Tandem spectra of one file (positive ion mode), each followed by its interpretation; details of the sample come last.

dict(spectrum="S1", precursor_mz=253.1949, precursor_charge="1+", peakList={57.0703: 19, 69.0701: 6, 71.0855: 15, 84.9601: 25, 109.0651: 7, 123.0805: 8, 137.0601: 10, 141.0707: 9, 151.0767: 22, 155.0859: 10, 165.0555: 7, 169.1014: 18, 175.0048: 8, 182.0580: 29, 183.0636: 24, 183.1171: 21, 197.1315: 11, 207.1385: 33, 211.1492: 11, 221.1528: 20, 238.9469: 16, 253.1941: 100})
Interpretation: Ion formula C19H25+; adduct and structure open. A better scan would help confirm this. Retention time: 722 s. Collision energy 32.

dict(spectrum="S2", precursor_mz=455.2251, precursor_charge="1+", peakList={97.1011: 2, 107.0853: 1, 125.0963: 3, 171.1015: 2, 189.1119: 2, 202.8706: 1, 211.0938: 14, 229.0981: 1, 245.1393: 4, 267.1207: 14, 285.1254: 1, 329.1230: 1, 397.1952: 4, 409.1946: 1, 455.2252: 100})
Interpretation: Tentative composition C21H36NaO9+. Retention time: 723 s. Collision energy 32.
Assigned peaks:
97.1011 = C7H13+
107.0853 = C8H11+
125.0963 = C8H13O+
171.1015 = C9H15O3+
189.1119 = C9H17O4+
211.0938 = C9H16NaO4+
245.1393 = C12H21O5+
267.1207 = C12H20NaO5+
329.1230 = C15H21O8+
455.2252 = C21H36NaO9+ precursor

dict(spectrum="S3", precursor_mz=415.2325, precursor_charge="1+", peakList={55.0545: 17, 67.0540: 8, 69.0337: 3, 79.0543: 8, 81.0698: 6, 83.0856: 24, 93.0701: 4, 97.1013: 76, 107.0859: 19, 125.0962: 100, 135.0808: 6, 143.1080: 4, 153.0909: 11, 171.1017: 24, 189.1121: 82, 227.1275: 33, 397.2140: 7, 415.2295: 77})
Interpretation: Candidate ion formulas, none certain: C21H35O8+ (94% of fragment height). Under C21H35O8+: assigned ions: 227.1275 C12H19O4+, 189.1121 C9H17O4+, 171.1017 C9H15O3+, 153.0909 C9H13O2+, 135.0808 C9H11O+, 125.0962 C8H13O+, 107.0859 C8H11+, 97.1013 C7H13+, 83.0856 C6H11+, 81.0698 C6H9+, 79.0543 C6H7+, 67.0540 C5H7+, 55.0545 C4H7+. Retention time: 723 s. Collision energy 32.

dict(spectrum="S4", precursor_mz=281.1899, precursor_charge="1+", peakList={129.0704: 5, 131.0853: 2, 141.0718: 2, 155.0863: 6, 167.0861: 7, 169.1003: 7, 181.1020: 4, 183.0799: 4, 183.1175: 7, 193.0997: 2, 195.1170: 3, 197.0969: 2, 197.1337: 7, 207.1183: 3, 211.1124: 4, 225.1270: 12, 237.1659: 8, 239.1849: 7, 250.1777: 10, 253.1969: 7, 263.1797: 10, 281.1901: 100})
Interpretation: Tentatively the lipid FA 20:7 (C20H26O2, [M+H-H2O]+). Retention time: 723 s. Collision energy 32.
Assigned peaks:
129.0704 = C10H9+
131.0853 = C10H11+
155.0863 = C12H11+
167.0861 = C13H11+
181.1020 = C14H13+
183.0799 = C13H11O+
183.1175 = C14H15+
195.1170 = C15H15+
197.0969 = C14H13O+
211.1124 = C15H15O+
225.1270 = C16H17O+
263.1797 = C20H23+
281.1901 = C20H25O+ precursor

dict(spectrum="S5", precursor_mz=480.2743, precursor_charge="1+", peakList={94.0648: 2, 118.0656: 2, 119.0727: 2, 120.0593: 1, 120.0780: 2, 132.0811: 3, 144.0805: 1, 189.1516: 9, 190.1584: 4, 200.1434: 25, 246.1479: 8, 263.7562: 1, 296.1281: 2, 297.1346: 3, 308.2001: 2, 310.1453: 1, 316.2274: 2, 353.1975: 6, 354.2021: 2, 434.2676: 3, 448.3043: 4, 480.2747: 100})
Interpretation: C29H38NO5+; most likely C29H37NO5 as [M+H]+. No structure assigned. Retention time: 723 s. Collision energy 32.
Assigned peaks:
94.0648 = C6H8N+
118.0656 = C8H8N+
132.0811 = C9H10N+
144.0805 = C10H10N+
189.1516 = C13H19N+•
190.1584 = C13H20N+
200.1434 = C14H18N+
296.1281 = C18H18NO3+
308.2001 = C21H26NO+
316.2274 = C20H30NO2+
353.1975 = C22H27NO3+•
480.2747 = C29H38NO5+ precursor

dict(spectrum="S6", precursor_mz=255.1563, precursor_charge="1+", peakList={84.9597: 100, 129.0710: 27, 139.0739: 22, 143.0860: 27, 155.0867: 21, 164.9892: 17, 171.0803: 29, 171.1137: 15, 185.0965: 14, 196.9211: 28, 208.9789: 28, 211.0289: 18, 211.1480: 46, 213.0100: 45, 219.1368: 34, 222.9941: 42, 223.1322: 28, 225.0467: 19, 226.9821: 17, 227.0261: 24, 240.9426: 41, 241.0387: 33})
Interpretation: Unknown. The spectrum may be mixed. Retention time: 724 s. Collision energy 32.

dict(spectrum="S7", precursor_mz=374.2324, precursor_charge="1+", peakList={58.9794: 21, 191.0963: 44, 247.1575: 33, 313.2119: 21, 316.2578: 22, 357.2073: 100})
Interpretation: Tentative composition C22H32NO4+. Retention time: 724 s. Collision energy 32.
Assigned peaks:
247.1575 = C15H21NO2+•
357.2073 = C22H29O4+

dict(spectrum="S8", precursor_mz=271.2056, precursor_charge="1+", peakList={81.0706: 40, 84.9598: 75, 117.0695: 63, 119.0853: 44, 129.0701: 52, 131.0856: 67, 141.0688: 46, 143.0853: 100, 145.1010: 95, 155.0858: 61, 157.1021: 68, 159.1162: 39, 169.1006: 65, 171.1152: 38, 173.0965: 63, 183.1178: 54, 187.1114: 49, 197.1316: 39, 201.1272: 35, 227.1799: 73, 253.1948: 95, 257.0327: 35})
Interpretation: Candidate ion formulas, none certain: C19H27O+ (59% of fragment height). Under C19H27O+: peaks explained: 253.1948 C19H25+, 227.1799 C17H23+, 201.1272 C14H17O+, 187.1114 C13H15O+, 183.1178 C14H15+, 173.0965 C12H13O+, 169.1006 C13H13+, 159.1162 C12H15+, 157.1021 C12H13+, 155.0858 C12H11+, 145.1010 C11H13+, 143.0853 C11H11+, 131.0856 C10H11+, 129.0701 C10H9+, 119.0853 C9H11+, 117.0695 C9H9+, 81.0706 C6H9+. Losses from the precursor: H2O to 253.1948. Retention time: 724 s. Collision energy 32.

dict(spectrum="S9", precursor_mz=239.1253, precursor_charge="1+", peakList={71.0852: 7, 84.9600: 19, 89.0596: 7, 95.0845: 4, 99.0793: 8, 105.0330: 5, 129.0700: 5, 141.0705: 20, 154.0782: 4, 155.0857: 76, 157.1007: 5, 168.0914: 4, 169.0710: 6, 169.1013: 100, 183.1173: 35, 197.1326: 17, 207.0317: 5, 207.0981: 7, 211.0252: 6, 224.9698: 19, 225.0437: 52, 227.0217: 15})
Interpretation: Likely siloxane background ion. A better scan would help confirm this. The spectrum may be mixed. Retention time: 724 s. Collision energy 32.

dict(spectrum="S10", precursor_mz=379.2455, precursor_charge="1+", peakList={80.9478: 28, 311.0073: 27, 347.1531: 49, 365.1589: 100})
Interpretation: Tentative composition C20H36NaO5+. A better scan would help confirm this. Retention time: 724 s. Collision energy 32.

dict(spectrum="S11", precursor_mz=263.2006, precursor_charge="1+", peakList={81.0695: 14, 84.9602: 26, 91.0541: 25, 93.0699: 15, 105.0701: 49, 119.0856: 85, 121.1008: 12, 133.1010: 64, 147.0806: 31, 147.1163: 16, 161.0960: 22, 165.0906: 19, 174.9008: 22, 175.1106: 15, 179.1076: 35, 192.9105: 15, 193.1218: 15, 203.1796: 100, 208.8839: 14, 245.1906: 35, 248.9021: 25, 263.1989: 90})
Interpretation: Candidate ion formulas, none certain: C17H27O2+ (70% of fragment height). Under C17H27O2+: fragments: 245.1906 C17H25O+, 203.1796 C15H23+, 193.1218 C12H17O2+, 179.1076 C11H15O2+, 165.0906 C10H13O2+, 161.0960 C11H13O+, 147.1163 C11H15+, 147.0806 C10H11O+, 133.1010 C10H13+, 121.1008 C9H13+, 119.0856 C9H11+, 105.0701 C8H9+, 93.0699 C7H9+, 91.0541 C7H7+, 81.0695 C6H9+. Losses from the precursor: H2O to 245.1906, C2H4O2 to 203.1796. Retention time: 724 s. Collision energy 32.

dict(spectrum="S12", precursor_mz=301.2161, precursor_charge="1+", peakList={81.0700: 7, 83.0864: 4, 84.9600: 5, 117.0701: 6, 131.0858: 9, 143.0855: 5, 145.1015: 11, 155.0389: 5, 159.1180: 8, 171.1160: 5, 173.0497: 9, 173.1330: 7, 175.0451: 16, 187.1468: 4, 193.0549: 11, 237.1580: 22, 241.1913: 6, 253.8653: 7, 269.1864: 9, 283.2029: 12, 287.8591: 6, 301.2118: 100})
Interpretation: Low-mass fragments fit 173.1330 C13H17+, 145.1015 C11H13+, 143.0855 C11H11+, 131.0858 C10H11+, 117.0701 C9H9+, 81.0700 C6H9+. The spectrum may be mixed. Retention time: 724 s. Collision energy 32.

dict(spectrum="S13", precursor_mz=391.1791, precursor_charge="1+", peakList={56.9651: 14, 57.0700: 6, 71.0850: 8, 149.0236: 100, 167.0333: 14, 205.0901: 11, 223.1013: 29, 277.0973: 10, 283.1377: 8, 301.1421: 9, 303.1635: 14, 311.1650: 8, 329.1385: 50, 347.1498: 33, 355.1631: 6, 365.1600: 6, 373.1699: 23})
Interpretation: Losses from the precursor: H2O to 373.1699. Low-mass fragments fit 71.0850 C5H11+, 57.0700 C4H9+. Retention time: 724 s. Collision energy 32.

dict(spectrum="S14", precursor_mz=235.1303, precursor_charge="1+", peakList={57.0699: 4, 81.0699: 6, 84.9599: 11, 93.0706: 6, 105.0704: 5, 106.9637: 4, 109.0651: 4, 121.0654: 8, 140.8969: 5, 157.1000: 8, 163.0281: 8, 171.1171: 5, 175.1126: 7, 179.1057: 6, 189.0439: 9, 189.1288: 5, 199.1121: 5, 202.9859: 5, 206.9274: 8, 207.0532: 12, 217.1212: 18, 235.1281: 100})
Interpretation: Low-mass fragments fit 109.0651 C7H9O+, 93.0706 C7H9+, 81.0699 C6H9+, 57.0699 C4H9+. Retention time: 725 s. Collision energy 32.

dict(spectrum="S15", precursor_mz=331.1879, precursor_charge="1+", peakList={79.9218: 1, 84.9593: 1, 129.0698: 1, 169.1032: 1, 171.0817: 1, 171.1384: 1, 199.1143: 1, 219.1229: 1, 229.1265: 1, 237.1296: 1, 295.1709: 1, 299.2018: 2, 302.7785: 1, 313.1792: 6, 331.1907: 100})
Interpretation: Low-mass fragments fit 171.1384 C10H19O2+, 129.0698 C10H9+. Retention time: 725 s. Collision energy 32.

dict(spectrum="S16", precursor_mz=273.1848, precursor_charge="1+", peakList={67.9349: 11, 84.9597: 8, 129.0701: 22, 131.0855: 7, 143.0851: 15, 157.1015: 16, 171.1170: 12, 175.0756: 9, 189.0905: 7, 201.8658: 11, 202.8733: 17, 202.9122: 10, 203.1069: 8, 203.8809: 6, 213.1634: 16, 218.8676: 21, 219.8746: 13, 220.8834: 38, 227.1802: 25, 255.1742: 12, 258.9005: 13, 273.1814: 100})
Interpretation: Losses from the precursor: H2O to 255.1742, CH2O2 to 227.1802, C2H4O2 to 213.1634. Low-mass fragments fit 171.1170 C13H15+, 157.1015 C12H13+, 143.0851 C11H11+, 131.0855 C10H11+, 129.0701 C10H9+. Retention time: 725 s. Collision energy 32.

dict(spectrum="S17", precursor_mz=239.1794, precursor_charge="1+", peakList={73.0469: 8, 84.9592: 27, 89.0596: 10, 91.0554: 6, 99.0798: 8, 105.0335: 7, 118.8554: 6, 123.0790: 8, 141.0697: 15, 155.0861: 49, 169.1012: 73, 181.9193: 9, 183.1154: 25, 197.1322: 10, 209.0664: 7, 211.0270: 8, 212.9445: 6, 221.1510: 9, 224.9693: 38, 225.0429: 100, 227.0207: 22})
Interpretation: Ion formula C18H23+; adduct and structure open. A better scan would help confirm this. The spectrum may be mixed. Retention time: 725 s. Collision energy 32.

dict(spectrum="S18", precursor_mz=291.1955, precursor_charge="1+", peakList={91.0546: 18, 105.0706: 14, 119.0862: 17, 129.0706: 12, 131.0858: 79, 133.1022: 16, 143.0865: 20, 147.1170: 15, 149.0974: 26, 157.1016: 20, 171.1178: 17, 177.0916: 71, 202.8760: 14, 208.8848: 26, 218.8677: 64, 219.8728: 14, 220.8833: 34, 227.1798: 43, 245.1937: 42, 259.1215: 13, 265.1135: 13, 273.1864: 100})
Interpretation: Ion formula C18H27O3+; adduct and structure open. Retention time: 725 s. Collision energy 32.

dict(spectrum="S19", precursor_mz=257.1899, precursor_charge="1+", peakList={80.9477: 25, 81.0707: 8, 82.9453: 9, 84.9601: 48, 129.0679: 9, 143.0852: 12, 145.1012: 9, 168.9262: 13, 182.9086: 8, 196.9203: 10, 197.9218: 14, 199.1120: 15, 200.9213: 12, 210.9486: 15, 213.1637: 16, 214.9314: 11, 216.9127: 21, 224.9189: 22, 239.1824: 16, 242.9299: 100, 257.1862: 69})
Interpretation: Low-mass fragments fit 145.1012 C11H13+, 143.0852 C11H11+. Retention time: 725 s. Collision energy 32.

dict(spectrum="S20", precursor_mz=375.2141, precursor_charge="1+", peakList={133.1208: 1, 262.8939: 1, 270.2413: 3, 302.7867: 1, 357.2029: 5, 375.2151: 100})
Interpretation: Ion formula C20H32NaO5+; adduct and structure open. Retention time: 726 s. Collision energy 32.

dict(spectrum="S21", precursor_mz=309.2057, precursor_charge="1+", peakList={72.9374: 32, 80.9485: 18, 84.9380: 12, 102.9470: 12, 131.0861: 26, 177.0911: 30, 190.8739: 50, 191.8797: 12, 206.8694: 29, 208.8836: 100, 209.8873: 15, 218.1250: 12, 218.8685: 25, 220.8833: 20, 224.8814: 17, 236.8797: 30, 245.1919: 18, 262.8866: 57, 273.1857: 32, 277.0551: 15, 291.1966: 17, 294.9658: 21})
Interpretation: Losses from the precursor: 2 H2O to 273.1857. Low-mass fragments fit 131.0861 C10H11+. The spectrum may be mixed. Retention time: 726 s. Collision energy 32.

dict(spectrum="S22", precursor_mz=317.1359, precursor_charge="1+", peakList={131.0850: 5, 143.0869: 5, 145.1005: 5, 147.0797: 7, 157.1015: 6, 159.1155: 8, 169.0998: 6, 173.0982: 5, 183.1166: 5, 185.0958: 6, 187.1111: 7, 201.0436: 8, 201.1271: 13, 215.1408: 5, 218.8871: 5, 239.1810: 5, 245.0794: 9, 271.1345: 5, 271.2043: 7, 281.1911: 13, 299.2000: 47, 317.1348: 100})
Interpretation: Low-mass fragments fit 157.1015 C12H13+. The spectrum may be mixed. Retention time: 727 s. Collision energy 32.

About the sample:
MS platform: Thermo Q Exactive HF-X Orbitrap
Run type: pooled QC
Sample: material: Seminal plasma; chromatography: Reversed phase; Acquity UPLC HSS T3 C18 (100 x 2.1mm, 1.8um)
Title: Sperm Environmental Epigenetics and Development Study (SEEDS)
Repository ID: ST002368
